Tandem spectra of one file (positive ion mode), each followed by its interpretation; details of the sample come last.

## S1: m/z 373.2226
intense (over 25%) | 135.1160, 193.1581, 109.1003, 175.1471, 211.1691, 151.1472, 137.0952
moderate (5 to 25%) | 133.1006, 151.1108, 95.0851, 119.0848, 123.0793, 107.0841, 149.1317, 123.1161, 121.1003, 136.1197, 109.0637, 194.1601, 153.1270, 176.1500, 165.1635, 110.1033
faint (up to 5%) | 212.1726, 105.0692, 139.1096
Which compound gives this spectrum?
C19H33O7+; most likely C19H32O7 as [M+H]+. No structure assigned. Class: Fatty Acyls. Confidence 0.98. It comes off at 248 s.
Candidates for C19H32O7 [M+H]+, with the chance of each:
  CC1=CC(=O)CC(C)(C)C1CCC(C)OC1OC(CO)C(O)C(O)C1O, p=12%
  not listed, p=88%
Assigned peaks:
  m/z 95.0851 C7H11+
  m/z 105.0692 C8H9+
  m/z 107.0841 C8H11+
  m/z 109.0637 C7H9O+
  m/z 109.1003 C8H13+
  m/z 119.0848 C9H11+
  m/z 121.1003 C9H13+
  m/z 123.0793 C8H11O+
  m/z 123.1161 C9H15+
  m/z 133.1006 C10H13+
  m/z 135.1160 C10H15+
  m/z 137.0952 C9H13O+
  m/z 139.1096 C9H15O+
  m/z 149.1317 C11H17+
  m/z 151.1108 C10H15O+
  m/z 151.1472 C11H19+
  m/z 153.1270 C10H17O+
  m/z 165.1635 C12H21+
  m/z 175.1471 C13H19+
  m/z 193.1581 C13H21O+
  m/z 211.1691 C13H23O2+

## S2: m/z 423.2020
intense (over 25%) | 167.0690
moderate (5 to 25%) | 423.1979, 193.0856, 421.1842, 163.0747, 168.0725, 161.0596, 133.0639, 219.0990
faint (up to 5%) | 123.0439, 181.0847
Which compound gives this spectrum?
[M+H]+ of C22H30O8; best candidate, uncertain: 5,5'-Dimethoxysecoisolariciresinol, COc1cc(CC(CO)C(CO)Cc2cc(OC)c(O)c(OC)c2)cc(OC)c1O. Confidence 0.53. It comes off at 242 s.
Candidates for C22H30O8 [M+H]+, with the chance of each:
  5,5'-Dimethoxysecoisolariciresinol, COc1cc(CC(CO)C(CO)Cc2cc(OC)c(O)c(OC)c2)cc(OC)c1O, p=53%
  COc1cc(CC(O)C(O)CC(O)CCc2cc(OC)c(O)c(OC)c2)ccc1O, p=4%
  not listed, p=43%
Assigned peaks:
  m/z 123.0439 C7H7O2+
  m/z 133.0639 C9H9O+
  m/z 161.0596 C10H9O2+
  m/z 163.0747 C10H11O2+
  m/z 167.0690 C9H11O3+
  m/z 181.0847 C10H13O3+
  m/z 193.0856 C11H13O3+
  m/z 219.0990 C13H15O3+
  m/z 423.1979 C22H31O8+ (precursor)

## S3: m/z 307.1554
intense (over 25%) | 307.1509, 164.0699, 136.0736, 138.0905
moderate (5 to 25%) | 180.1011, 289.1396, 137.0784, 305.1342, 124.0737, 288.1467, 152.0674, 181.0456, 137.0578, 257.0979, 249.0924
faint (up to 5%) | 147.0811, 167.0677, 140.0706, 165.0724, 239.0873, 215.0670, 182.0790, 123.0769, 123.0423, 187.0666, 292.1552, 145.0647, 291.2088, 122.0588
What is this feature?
Best ion formula, uncertain: C15H24NaO5+. A better scan would help confirm this. It comes off at 233 s.

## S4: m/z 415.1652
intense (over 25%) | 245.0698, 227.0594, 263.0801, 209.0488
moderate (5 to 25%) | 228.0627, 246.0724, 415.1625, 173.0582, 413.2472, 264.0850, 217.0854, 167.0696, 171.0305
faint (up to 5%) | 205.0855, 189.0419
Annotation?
Reads as metal adduct ion. A better scan would help confirm this. Confidence 0.79. It comes off at 247 s.

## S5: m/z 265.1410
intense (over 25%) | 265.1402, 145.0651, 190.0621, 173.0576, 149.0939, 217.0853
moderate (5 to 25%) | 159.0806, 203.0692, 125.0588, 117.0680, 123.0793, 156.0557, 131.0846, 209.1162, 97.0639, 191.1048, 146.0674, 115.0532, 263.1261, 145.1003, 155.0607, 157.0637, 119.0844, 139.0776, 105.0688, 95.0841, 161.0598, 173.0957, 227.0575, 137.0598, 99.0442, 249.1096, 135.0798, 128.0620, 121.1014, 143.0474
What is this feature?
C13H22NaO4+; most likely C13H22O4 as [M+Na]+. No structure assigned. Confidence 0.76. It comes off at 248 s.
Assigned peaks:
  m/z 97.0639 C6H9O+
  m/z 99.0442 C5H7O2+
  m/z 121.1014 C9H13+
  m/z 125.0588 C7H9O2+
  m/z 131.0846 C10H11+
  m/z 135.0798 C9H11O+
  m/z 137.0598 C8H9O2+
  m/z 145.0651 C10H9O+
  m/z 145.1003 C11H13+
  m/z 159.0806 C11H11O+
  m/z 173.0957 C12H13O+ (loss of CH9NaO3)
  m/z 249.1096 C12H18NaO4+ (loss of CH4)
  m/z 265.1402 C13H22NaO4+ (precursor)

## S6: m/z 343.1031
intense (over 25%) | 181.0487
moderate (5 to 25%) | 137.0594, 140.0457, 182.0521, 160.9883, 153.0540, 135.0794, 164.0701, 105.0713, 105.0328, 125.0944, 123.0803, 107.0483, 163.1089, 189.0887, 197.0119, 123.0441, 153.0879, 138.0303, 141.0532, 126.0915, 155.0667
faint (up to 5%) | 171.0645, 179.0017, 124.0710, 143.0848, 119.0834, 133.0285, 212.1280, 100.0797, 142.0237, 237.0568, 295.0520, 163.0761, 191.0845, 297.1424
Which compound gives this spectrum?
Best ion formula, uncertain: C15H19O9+. Confidence 0.82. It comes off at 258 s.
Assigned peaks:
  m/z 105.0328 C7H5O+
  m/z 105.0713 C8H9+
  m/z 107.0483 C7H7O+
  m/z 119.0834 C9H11+
  m/z 123.0441 C7H7O2+
  m/z 123.0803 C8H11O+
  m/z 125.0944 C8H13O+
  m/z 133.0285 C8H5O2+
  m/z 135.0794 C9H11O+
  m/z 137.0594 C8H9O2+
  m/z 141.0532 C7H9O3+
  m/z 143.0848 C11H11+
  m/z 153.0540 C8H9O3+
  m/z 163.0761 C10H11O2+
  m/z 171.0645 C8H11O4+
  m/z 181.0487 C9H9O4+
  m/z 189.0887 C12H13O2+
  m/z 237.0568 C8H13O8+

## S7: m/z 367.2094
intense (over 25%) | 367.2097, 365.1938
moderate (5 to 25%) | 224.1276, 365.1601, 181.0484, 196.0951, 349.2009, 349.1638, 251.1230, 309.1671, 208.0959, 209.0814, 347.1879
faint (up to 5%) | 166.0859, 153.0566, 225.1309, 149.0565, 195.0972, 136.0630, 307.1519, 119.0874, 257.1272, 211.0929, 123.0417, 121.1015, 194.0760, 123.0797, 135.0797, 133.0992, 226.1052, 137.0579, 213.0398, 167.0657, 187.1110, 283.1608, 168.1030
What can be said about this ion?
Best ion formula, uncertain: C18H32NaO6+. A better scan would help confirm this. It comes off at 248 s.

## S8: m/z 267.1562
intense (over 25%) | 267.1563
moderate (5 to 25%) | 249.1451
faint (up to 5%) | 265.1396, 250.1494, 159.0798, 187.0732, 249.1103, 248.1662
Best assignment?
Tentatively Brassylic acid, O=C(O)CCCCCCCCCCCC(=O)O or a related isomer (C13H24O4, [M+Na]+). Confidence 0.53. It comes off at 234 s.
Candidates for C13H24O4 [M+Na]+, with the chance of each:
  Brassylic acid, O=C(O)CCCCCCCCCCCC(=O)O, p=39%
  7-Megastigmene-3,5,6,9-tetraol, CC(O)C=CC1(O)C(C)(C)CC(O)CC1(C)O, p=3%
  not listed, p=58%
Assigned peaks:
  m/z 249.1451 C13H22NaO3+ (loss of H2O)
  m/z 267.1563 C13H24NaO4+ (precursor)

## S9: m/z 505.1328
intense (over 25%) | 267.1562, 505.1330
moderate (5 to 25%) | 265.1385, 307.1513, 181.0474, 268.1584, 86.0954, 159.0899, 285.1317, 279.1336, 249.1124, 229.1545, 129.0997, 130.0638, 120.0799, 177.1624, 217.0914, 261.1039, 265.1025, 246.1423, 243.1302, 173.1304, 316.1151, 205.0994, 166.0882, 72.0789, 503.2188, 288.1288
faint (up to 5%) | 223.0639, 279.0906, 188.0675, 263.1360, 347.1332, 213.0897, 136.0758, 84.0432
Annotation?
The ion is C22H26NaO12+. A better scan would help confirm this. It comes off at 234 s.

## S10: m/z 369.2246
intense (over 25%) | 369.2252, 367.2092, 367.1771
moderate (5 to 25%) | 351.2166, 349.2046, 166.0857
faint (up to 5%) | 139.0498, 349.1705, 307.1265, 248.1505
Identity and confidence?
Best ion formula, uncertain: C18H34NaO6+. A better scan would help confirm this. It comes off at 237 s.

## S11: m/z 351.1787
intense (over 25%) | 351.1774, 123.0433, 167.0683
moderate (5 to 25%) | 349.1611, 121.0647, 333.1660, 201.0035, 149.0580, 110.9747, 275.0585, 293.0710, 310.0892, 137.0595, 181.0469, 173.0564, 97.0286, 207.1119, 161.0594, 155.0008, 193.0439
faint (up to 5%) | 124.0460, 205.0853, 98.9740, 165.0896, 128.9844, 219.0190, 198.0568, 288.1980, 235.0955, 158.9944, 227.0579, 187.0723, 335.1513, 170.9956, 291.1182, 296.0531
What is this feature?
Best ion formula, uncertain: C17H28NaO6+. A better scan would help confirm this. Confidence 0.79. It comes off at 243 s.
Assigned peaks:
  m/z 97.0286 C5H5O2+
  m/z 121.0647 C8H9O+
  m/z 123.0433 C7H7O2+
  m/z 137.0595 C8H9O2+
  m/z 161.0594 C10H9O2+
  m/z 173.0564 C9H10NaO2+
  m/z 187.0723 C10H12NaO2+
  m/z 235.0955 C11H16NaO4+
  m/z 291.1182 C14H20NaO5+ (loss of C3H8O)
  m/z 333.1660 C17H26NaO5+ (loss of H2O)
  m/z 351.1774 C17H28NaO6+ (precursor)

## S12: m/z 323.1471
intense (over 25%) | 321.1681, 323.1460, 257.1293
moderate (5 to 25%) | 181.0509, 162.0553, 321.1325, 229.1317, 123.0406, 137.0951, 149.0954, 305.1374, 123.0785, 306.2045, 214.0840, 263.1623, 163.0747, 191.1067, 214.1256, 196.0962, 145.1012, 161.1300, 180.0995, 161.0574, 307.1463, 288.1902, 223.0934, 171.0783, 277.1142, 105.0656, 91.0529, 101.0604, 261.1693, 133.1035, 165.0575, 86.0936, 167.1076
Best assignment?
Best ion formula, uncertain: C15H24NaO6+. This spectrum alone may not be enough to confirm it. It comes off at 248 s.

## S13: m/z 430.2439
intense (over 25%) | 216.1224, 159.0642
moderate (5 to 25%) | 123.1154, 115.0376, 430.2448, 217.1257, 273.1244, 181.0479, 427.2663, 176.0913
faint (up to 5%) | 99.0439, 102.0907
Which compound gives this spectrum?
Likely COC(=O)CCC(=O)OCCN1C(C)(C)CC(OC(=O)CCC(=O)OC)CC1(C)C (C21H35NO8, [M+H]+). Confidence 0.76. It comes off at 239 s.
Candidates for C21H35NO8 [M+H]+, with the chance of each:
  COC(=O)CCC(=O)OCCN1C(C)(C)CC(OC(=O)CCC(=O)OC)CC1(C)C, p=76%
  not listed, p=24%
Assigned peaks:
  m/z 99.0439 C5H7O2+
  m/z 102.0907 C5H12NO+
  m/z 115.0376 C5H7O3+
  m/z 123.1154 C9H15+
  m/z 159.0642 C7H11O4+
  m/z 176.0913 C7H14NO4+
  m/z 181.0479 C9H9O4+
  m/z 216.1224 C10H18NO4+
  m/z 430.2448 C21H36NO8+ (precursor)

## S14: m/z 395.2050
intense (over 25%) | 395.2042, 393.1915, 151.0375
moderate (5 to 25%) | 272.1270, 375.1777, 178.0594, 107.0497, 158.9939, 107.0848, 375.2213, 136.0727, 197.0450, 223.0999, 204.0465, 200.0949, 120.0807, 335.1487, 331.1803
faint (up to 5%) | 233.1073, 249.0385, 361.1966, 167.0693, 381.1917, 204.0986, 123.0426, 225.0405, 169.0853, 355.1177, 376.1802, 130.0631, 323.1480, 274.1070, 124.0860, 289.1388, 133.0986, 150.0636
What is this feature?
The ion is C19H32NaO7+. Another ion of the same compound would help confirm this. It comes off at 250 s.

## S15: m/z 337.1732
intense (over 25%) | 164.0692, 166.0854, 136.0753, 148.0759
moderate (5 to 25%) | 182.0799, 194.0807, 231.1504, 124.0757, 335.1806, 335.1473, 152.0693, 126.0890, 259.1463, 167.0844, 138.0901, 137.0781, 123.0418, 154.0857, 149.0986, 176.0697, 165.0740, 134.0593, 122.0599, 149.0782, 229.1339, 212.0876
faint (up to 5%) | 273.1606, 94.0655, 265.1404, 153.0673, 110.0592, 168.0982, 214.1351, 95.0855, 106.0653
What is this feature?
Best ion formula, uncertain: C17H25N2O5+. Confidence 0.86. It comes off at 244 s.
Assigned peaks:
  m/z 94.0655 C6H8N+
  m/z 95.0855 C7H11+
  m/z 106.0653 C7H8N+
  m/z 110.0592 C6H8NO+
  m/z 122.0599 C7H8NO+
  m/z 123.0418 C7H7O2+
  m/z 124.0757 C7H10NO+
  m/z 126.0890 C7H12NO+
  m/z 134.0593 C8H8NO+
  m/z 136.0753 C8H10NO+
  m/z 138.0901 C8H12NO+
  m/z 148.0759 C9H10NO+
  m/z 152.0693 C8H10NO2+
  m/z 154.0857 C8H12NO2+
  m/z 164.0692 C9H10NO2+
  m/z 166.0854 C9H12NO2+
  m/z 167.0844 C13H11+
  m/z 176.0697 C10H10NO2+
  m/z 182.0799 C9H12NO3+
  m/z 194.0807 C10H12NO3+
  m/z 229.1339 C14H17N2O+
  m/z 231.1504 C14H19N2O+
  m/z 265.1404 C15H21O4+ (loss of C2H4N2O)
  m/z 273.1606 C16H21N2O2+ (loss of CH2O2 + H2O)

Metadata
Source: Homo sapiens
Mass spectrometer: maXis
Study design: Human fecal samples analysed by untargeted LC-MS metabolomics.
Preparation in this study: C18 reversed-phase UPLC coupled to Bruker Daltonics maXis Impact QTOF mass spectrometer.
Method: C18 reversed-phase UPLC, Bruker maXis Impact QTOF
Material: feces
Data set: ONR - Human- QTOF
Keywords: human, fecal
Repository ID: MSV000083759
